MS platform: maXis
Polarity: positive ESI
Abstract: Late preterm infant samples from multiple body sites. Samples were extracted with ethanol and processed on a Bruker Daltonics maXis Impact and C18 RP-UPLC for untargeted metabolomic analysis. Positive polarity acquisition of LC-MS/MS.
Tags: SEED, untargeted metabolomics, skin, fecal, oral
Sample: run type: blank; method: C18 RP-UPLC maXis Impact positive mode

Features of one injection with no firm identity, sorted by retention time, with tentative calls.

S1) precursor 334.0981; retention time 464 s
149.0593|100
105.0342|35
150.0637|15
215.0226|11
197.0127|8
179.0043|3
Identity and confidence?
No confident formula. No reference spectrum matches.

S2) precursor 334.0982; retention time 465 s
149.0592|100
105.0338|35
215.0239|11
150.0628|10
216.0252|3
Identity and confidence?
No confident formula. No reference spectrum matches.

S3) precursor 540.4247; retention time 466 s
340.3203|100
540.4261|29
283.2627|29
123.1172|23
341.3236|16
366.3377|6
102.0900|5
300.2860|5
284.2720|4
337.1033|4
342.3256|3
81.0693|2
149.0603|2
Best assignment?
Likely formula C31H57NO6 ([M+H]+, ion C31H58NO6+). Estimated probability 0.81.
Annotated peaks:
102.0900 C5H12NO+
123.1172 C9H15+
283.2627 C18H35O2+
340.3203 C21H42NO2+
366.3377 C23H44NO2+ (loss of C8H14O4)
540.4261 precursor
Possible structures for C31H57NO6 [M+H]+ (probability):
CCCCCCCCCCCCCCCC(=O)OCCN1C(C)(C)CC(OC(=O)CCC(=O)O)CC1(C)C (in silico) 0.23
other 0.77

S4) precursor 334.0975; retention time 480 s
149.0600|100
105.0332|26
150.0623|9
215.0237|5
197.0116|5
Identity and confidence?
No confident formula. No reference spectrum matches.

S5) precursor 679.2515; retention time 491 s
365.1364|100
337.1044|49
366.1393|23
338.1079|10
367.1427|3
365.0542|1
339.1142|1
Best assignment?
Ranked ion formulas (unconfirmed): C40H39O10+ (100% of fragment height). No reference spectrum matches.

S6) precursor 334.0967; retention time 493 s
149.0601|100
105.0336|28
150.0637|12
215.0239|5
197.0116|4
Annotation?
No confident formula. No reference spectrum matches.

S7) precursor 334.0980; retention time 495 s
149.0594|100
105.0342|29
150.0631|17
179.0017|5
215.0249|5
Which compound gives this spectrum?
No confident formula. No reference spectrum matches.

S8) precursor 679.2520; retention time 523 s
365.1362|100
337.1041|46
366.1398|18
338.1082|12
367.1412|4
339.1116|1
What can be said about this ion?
Ranked ion formulas (unconfirmed): C40H39O10+ (100% of fragment height). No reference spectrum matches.

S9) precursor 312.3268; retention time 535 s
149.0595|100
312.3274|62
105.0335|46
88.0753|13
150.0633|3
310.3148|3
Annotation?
The ion is C20H42NO+. A better scan would help confirm this.

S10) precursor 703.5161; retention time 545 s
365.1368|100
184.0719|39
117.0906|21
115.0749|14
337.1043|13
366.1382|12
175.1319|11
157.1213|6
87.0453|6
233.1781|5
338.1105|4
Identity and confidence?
Fragments with one fitting formula: 87.0453 C4H7O2+. Ranked ion formulas (unconfirmed): C42H71O8+ (95% of fragment height). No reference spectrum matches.

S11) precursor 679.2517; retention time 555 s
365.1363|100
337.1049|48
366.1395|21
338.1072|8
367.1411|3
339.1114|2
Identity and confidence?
Ranked ion formulas (unconfirmed): C40H39O10+ (100% of fragment height). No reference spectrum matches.

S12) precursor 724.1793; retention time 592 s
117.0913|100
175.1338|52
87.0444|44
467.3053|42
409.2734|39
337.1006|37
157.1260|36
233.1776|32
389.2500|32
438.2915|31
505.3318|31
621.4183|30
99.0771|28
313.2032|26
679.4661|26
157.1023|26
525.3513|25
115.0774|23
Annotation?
Fragments with one fitting formula: 115.0774 C6H11O2+, 87.0444 C4H7O2+. No confident formula. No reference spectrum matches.

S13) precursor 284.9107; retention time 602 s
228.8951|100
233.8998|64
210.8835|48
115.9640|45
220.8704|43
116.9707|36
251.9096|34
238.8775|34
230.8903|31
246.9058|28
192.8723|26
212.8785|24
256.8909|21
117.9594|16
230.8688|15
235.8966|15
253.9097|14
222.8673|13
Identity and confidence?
Likely inorganic or metal-containing ion. Estimated probability 0.80.

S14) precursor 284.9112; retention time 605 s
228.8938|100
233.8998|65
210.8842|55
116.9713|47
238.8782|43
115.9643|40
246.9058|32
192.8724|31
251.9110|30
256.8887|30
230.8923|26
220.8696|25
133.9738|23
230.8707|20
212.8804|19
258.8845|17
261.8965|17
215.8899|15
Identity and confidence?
Likely inorganic or metal-containing ion. Estimated probability 0.80.

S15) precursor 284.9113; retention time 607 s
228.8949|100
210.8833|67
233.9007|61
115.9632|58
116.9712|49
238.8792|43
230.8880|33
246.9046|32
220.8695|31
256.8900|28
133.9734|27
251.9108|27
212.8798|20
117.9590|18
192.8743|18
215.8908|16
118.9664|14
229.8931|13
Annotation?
Likely inorganic or metal-containing ion. Estimated probability 0.80.

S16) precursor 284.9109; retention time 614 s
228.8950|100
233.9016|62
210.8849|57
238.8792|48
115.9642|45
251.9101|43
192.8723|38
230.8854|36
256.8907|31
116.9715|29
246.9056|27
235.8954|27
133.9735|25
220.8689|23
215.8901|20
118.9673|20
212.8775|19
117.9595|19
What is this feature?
Likely inorganic or metal-containing ion. Estimated probability 0.80.

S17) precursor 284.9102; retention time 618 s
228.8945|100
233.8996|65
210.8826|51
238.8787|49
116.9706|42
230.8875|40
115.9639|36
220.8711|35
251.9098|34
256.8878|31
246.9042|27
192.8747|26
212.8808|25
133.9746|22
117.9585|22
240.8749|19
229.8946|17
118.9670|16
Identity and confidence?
Likely inorganic or metal-containing ion. Estimated probability 0.80.

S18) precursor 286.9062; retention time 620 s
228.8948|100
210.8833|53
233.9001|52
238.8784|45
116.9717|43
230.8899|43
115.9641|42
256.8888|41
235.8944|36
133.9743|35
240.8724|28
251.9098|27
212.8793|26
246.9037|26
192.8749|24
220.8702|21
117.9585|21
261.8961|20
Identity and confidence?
Likely inorganic or metal-containing ion. Estimated probability 0.80.

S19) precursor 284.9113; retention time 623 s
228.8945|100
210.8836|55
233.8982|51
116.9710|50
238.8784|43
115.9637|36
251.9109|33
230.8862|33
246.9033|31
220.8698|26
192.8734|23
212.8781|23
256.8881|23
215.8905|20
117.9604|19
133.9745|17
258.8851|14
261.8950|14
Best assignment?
Likely inorganic or metal-containing ion. Estimated probability 0.80.

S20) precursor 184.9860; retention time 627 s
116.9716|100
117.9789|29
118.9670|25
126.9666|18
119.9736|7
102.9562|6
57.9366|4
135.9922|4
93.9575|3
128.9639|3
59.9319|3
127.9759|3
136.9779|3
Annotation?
Likely inorganic or metal-containing ion. Estimated probability 0.80.

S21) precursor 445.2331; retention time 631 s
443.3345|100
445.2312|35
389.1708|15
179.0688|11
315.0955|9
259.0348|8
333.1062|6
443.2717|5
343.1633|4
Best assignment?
Tentative composition C20H39NaO7P+. Much of the strong signal is not assigned to this ion.

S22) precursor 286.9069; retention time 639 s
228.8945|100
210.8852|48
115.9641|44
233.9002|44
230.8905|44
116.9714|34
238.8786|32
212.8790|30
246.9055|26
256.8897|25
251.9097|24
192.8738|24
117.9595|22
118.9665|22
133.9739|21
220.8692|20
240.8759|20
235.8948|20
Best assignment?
Likely inorganic or metal-containing ion. Estimated probability 0.80.

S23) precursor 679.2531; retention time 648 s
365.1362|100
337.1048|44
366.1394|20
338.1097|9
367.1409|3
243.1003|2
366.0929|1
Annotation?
Ranked ion formulas (unconfirmed): C40H39O10+ (100% of fragment height). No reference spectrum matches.

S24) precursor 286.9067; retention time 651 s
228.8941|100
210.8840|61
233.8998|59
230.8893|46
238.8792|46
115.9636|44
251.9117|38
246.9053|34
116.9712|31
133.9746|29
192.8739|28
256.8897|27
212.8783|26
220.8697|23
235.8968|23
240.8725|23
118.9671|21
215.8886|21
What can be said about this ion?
Likely inorganic or metal-containing ion. Estimated probability 0.80.

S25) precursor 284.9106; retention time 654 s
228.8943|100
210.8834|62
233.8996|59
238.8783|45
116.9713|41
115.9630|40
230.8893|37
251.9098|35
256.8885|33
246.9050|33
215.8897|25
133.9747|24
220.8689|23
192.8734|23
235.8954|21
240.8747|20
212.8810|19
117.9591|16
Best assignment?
Likely inorganic or metal-containing ion. Estimated probability 0.80.
